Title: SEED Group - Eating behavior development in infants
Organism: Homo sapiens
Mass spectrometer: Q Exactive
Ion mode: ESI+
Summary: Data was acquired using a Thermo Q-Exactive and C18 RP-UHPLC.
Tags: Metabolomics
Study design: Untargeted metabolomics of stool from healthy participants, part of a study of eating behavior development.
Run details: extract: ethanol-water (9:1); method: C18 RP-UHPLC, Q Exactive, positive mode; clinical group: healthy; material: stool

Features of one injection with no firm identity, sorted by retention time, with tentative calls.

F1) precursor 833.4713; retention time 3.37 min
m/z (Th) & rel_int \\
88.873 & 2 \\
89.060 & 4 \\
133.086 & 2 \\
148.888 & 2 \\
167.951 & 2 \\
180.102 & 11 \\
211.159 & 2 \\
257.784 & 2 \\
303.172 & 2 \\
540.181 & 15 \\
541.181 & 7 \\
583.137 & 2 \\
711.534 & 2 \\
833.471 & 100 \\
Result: Ion formula probably C36H74NaO19+. Another ion of the same compound would help confirm this.

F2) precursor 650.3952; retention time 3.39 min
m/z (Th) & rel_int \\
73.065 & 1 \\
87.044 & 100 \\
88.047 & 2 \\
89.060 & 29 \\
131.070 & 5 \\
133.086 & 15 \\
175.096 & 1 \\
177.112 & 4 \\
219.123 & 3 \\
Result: Likely CC(=O)OCCOCCOCCOCCOCCOCCOCCOCCOCCOCCOCCOCCOCCO (C28H56O15, [M+NH4]+). Class: Carboxylic acids and derivatives.
Possible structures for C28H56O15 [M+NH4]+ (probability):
  CC(=O)OCCOCCOCCOCCOCCOCCOCCOCCOCCOCCOCCOCCOCCO: 0.75
  something else: 0.25
Peak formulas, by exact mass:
  m/z 87.044 C4H7O2+
  m/z 89.060 C4H9O2+
  m/z 131.070 C6H11O3+
  m/z 177.112 C8H17O4+

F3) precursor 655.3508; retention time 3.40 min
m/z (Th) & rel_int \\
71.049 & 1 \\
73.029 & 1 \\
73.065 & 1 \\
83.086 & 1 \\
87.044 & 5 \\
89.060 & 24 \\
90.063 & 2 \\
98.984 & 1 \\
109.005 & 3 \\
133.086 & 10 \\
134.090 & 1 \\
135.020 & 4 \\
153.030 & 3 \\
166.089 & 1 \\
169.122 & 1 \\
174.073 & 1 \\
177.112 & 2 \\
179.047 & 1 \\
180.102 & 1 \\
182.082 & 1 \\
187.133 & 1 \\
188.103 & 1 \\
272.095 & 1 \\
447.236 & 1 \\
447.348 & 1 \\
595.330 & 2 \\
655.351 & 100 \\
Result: Ion C28H56NaO15+, likely [M+Na]+ of C28H56O15; structure open. Another ion of the same compound would help confirm this.
Peak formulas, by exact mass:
  m/z 87.044 C4H7O2+
  m/z 89.060 C4H9O2+
  m/z 177.112 C8H17O4+
  m/z 595.330 C26H52NaO13+ loss of C2H4O2
  m/z 655.351 C28H56NaO15+ (precursor)

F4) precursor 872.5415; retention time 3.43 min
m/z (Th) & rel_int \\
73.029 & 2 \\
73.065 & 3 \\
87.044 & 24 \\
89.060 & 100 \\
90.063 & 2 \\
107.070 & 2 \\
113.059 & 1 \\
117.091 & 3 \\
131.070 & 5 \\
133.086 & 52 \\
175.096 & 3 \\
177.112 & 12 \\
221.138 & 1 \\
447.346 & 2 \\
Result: Likely OCCOCCOCCOCCOCCOCCOCCOCCOCCOCCOCCOCCOCCOCCOCCOCCOCCOCCOCCO (C38H78O20, [M+NH4]+). Class: Organooxygen compounds.
Possible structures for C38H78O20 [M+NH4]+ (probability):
  OCCOCCOCCOCCOCCOCCOCCOCCOCCOCCOCCOCCOCCOCCOCCOCCOCCOCCOCCO: 0.73
  something else: 0.27
Peak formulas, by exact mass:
  m/z 87.044 C4H7O2+
  m/z 89.060 C4H9O2+ (*CCOCCO)
  m/z 131.070 C6H11O3+
  m/z 177.112 C8H17O4+ (*CCOCCOCCOCCO)

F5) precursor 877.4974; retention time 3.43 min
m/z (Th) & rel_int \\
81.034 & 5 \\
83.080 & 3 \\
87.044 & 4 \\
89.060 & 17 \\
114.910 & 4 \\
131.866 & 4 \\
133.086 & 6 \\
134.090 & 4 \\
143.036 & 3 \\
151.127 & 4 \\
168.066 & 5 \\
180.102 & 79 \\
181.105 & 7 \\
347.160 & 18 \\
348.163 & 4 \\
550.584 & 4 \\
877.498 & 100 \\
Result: Ion formula probably C38H78NaO20+. Another ion of the same compound would help confirm this.

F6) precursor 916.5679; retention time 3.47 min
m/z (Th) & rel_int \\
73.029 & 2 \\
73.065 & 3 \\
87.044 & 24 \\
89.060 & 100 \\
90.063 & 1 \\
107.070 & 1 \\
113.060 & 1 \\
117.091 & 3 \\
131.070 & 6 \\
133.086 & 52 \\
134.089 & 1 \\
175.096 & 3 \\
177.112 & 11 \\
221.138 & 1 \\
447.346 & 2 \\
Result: Likely OCCOCCOCCOCCOCCOCCOCCOCCOCCOCCOCCOCCOCCOCCOCCOCCOCCOCCOCCOCCO (C40H82O21, [M+NH4]+). Class: Organooxygen compounds.
Possible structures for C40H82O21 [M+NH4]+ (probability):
  OCCOCCOCCOCCOCCOCCOCCOCCOCCOCCOCCOCCOCCOCCOCCOCCOCCOCCOCCOCCO: 0.77
  something else: 0.23
Peak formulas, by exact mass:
  m/z 87.044 C4H7O2+
  m/z 89.060 C4H9O2+ (*CCOCCO)
  m/z 131.070 C6H11O3+
  m/z 177.112 C8H17O4+ (*CCOCCOCCOCCO)

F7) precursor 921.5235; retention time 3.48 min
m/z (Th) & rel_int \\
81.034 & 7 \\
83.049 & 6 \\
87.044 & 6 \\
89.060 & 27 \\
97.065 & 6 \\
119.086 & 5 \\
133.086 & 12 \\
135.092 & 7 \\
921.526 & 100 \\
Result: Tentatively OCCOCCOCCOCCOCCOCCOCCOCCOCCOCCOCCOCCOCCOCCOCCOCCOCCOCCOCCOCCO (C40H82O21, [M+Na]+). A better scan would help confirm this.
Possible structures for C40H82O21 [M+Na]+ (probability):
  OCCOCCOCCOCCOCCOCCOCCOCCOCCOCCOCCOCCOCCOCCOCCOCCOCCOCCOCCOCCO: 0.60
  something else: 0.40
Peak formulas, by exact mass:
  m/z 81.034 C5H5O+
  m/z 83.049 C5H7O+
  m/z 87.044 C4H7O2+
  m/z 89.060 C4H9O2+
  m/z 97.065 C6H9O+
  m/z 119.086 C9H11+
  m/z 921.526 C40H82NaO21+ (precursor)

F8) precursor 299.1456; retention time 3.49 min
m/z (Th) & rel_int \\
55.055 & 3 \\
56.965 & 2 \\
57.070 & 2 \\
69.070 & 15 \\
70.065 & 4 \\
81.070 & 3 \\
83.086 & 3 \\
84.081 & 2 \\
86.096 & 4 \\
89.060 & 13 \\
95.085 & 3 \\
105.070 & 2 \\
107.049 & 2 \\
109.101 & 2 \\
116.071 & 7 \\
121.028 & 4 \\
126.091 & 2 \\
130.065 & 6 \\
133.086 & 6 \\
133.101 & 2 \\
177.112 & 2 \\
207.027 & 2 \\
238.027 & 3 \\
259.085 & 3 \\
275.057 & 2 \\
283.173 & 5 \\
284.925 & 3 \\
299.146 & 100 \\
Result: Small ions: 116.071 C5H10NO2+, 109.101 C8H13+, 107.049 C7H7O+, 105.070 C8H9+, 95.085 C7H11+, 89.060 C4H9O2+, 86.096 C5H12N+, 84.081 C5H10N+, 83.086 C6H11+, 81.070 C6H9+, 70.065 C4H8N+, 69.070 C5H9+, 57.070 C4H9+, 55.055 C4H7+. No formula scored well. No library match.
